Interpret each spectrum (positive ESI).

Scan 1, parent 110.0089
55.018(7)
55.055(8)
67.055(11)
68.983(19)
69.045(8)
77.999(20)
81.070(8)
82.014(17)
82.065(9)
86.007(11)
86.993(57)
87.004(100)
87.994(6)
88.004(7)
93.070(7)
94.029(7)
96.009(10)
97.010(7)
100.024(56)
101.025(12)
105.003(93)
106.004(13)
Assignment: Probably not a sample metabolite as such: magnesium adduct ion, MgC3H4NO2+. Confidence 0.96. It comes off at 69 s.

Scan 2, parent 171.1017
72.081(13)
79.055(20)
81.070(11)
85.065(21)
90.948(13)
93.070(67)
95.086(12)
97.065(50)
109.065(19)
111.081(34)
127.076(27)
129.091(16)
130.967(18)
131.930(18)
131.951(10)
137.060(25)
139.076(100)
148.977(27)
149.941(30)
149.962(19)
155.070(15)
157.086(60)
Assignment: Ion C9H15O3+, likely [M+H]+ of C9H14O3; structure open. Confidence 0.82. It comes off at 68 s.
Fragment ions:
  157.086 = C8H13O3+ (loss of CH2)
  155.070 = C8H11O3+ (loss of CH4)
  139.076 = C8H11O2+ (loss of CH4O)
  137.060 = C8H9O2+ (loss of CH6O)
  129.091 = C7H13O2+ (loss of C2H2O)
  127.076 = C7H11O2+ (loss of C2H4O)
  111.081 = C7H11O+ (loss of C2H4O2)
  109.065 = C7H9O+ (loss of C2H6O2)
  97.065 = C6H9O+ (loss of C3H6O2)
  95.086 = C7H11+ (loss of C2H4O3)
  93.070 = C7H9+ (loss of C2H6O3)
  85.065 = C5H9O+ (loss of C4H6O2)
  81.070 = C6H9+ (loss of C3H6O3)
  79.055 = C6H7+ (loss of C3H8O3)

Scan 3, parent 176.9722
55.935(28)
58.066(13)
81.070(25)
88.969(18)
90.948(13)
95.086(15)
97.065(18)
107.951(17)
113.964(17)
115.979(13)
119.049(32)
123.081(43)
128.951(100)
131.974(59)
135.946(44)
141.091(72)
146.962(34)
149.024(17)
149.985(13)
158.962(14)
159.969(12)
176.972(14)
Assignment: Probably not a sample metabolite as such: iron adduct ion, FeC3H7NO4+. Confidence 0.94. It comes off at 69 s.

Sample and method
Species: Mus musculus
Mass spectrometer: Q Exactive
Material: serum
Method: C18 positive mode DDA Q Exactive
Dataset: Maternal Infant Mouse Antibiotics
Keywords: antibiotics, milk
Repository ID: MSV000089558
